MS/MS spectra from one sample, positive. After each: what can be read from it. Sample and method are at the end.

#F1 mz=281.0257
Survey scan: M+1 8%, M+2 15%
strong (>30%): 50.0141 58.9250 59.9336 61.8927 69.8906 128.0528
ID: Likely inorganic or metal-containing ion. Confidence 0.65. RT = 177 s

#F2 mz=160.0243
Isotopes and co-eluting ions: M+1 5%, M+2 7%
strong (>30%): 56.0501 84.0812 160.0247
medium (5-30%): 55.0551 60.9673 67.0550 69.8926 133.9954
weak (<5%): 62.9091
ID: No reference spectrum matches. Candidate ion formulas, none certain: C6H10NS2+ (58% of fragment height). The first would be C6H9NS2 as [M+H]+. If C6H10NS2+: peaks explained: 84.0812 C5H10N+, 67.0550 C5H7+, 56.0501 C3H6N+, 55.0551 C4H7+. RT = 177 s

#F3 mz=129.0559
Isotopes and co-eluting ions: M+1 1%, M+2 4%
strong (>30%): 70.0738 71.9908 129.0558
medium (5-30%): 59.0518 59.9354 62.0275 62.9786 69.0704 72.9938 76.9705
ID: The ion is C6H10NS+. The selected precursor is its M+1 isotope peak. RT = 179 s

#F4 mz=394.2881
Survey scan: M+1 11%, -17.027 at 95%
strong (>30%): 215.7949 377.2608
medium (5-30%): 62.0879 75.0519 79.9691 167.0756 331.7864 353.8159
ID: Tentative composition C21H37N4O3+. The selected precursor is its M+1 isotope peak. RT = 179 s

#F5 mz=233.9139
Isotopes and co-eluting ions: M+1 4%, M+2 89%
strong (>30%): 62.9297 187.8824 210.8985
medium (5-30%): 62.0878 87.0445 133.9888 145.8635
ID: Likely inorganic or metal-containing ion. Confidence 0.80. RT = 196 s

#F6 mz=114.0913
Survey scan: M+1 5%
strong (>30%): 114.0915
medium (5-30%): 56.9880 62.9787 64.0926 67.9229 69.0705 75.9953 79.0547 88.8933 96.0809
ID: Ion C6H12NO+, likely [M+H]+ of C6H11NO; structure open. RT = 207 s

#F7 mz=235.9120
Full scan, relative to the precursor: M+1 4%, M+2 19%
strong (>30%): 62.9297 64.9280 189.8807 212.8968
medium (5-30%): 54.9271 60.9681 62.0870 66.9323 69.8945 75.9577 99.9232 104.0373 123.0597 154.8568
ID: Likely inorganic or metal-containing ion. Confidence 0.80. RT = 208 s

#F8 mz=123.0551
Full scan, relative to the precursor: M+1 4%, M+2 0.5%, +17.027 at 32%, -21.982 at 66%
strong (>30%): 80.0500 [C5H6N+ (HNCO lost)] 123.0554 [C6H7N2O+ (precursor)]
medium (5-30%): 62.0885 64.0916 69.8920 96.0446 [C5H6NO+ (HCN lost)]
weak (<5%): 54.0331 [C3H4N+ (C3H3NO lost)]
ID: Tentatively Nicotinamide, NC(=O)c1cccnc1 (C6H6N2O, [M+H]+). Confidence 0.55. RT = 275 s.
Candidates for C6H6N2O [M+H]+, with the chance of each: Nicotinamide, NC(=O)c1cccnc1, p=0.55 | Isonicotinamide, NC(=O)c1ccncc1, p=0.35 | none of these, p=0.10

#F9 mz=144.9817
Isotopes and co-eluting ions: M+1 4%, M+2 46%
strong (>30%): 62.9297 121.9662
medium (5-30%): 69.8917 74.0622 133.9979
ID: Likely inorganic or metal-containing ion. Confidence 0.65. RT = 319 s

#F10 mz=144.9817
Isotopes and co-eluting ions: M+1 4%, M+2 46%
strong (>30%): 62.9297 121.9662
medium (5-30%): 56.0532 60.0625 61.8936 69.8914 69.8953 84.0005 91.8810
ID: Likely inorganic or metal-containing ion. Confidence 0.65. RT = 474 s

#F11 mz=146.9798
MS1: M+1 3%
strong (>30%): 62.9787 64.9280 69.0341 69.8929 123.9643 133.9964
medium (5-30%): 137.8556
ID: Likely inorganic or metal-containing ion. Confidence 0.65. RT = 476 s

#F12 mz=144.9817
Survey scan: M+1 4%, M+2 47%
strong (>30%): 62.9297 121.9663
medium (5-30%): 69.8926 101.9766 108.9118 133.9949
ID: Likely inorganic or metal-containing ion. Confidence 0.65. RT = 551 s

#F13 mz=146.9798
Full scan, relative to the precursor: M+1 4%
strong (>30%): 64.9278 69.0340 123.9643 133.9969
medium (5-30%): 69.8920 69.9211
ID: Likely inorganic or metal-containing ion. Confidence 0.65. RT = 552 s

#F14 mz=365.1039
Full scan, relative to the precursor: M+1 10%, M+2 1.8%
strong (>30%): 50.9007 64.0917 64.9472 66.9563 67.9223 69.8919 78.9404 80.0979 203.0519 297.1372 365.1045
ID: Tentative composition C12H22NaO11+. Much of the strong signal is not assigned to this ion. RT = 730 s

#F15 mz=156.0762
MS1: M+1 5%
strong (>30%): 110.0715 [C5H8N3+ histidine immonium]
medium (5-30%): 69.8913 72.0944 83.0608 [C4H7N2+ from *Cc1c[nH]cn1] 93.0448 [C5H5N2+ (CH5NO2 lost)] 93.8939 95.0606 [C5H7N2+ (CH3NO2 lost)] 119.0500 156.0759 [C6H10N3O2+ (precursor)]
ID: Likely histidine, NC(Cc1c[nH]cn1)C(=O)O (C6H9N3O2, [M+H]+). Class: Carboxylic acids and derivatives. Confidence 0.88. RT = 743 s.
Candidates for C6H9N3O2 [M+H]+, with the chance of each: histidine, NC(Cc1c[nH]cn1)C(=O)O, p=0.88 | none of these, p=0.12

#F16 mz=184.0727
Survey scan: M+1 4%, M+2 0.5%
strong (>30%): 86.0968 [C5H12N+ (H3PO4 lost)] 184.0730 [C5H15NO4P+ (precursor)]
medium (5-30%): 56.9852 60.0816 [C3H10N+] 62.9787 69.8936 71.0736 78.0113 80.9185 98.9848 [H4O4P+ (C5H11N lost)] 124.9999 [C2H6O4P+ (C3H9N lost)]
ID: The ion is C5H15NO4P+. Confidence 1.00. RT = 814 s.
Candidates for C5H14NO4P [M]+, with the chance of each: Phosphocholine, C[N+](C)(C)CCOP(=O)([O-])O, p=0.49 | none of these, p=0.51

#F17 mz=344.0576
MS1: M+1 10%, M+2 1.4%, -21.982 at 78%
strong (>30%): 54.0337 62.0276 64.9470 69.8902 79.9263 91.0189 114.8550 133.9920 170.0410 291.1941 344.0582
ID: Tentative composition C11H15NNaO10+. A better scan would help confirm this. Much of the strong signal is not assigned to this ion. RT = 940 s

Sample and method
MS platform: Thermo Q Exactive Orbitrap
Study design: Mouse pups with oxygen-induced retinopathy were given L-serine or vehicle by intraperitoneal injection from postnatal day 12 to 16. Retinas were collected at postnatal day 17 for metabolomics to test how serine supplementation changes retinal metabolism.
Preparation in this study: Retinas extracted in 80% methanol with isotope-labelled amino acid standards, bead homogenized, dried, reconstituted in water. Z-HILIC/pHILIC column, pH 9 gradient, Q Exactive Orbitrap with polarity switching.
Run type: standard
Material: internal standard mix
Sample metadata: chromatography: HILIC; SeQuant ZIC-pHILIC (150 x 2.1mm, 5um); sample source: Internal Std
Data set: Exogenous L-serine supply protects against retinopathy of prematurity in a murine model
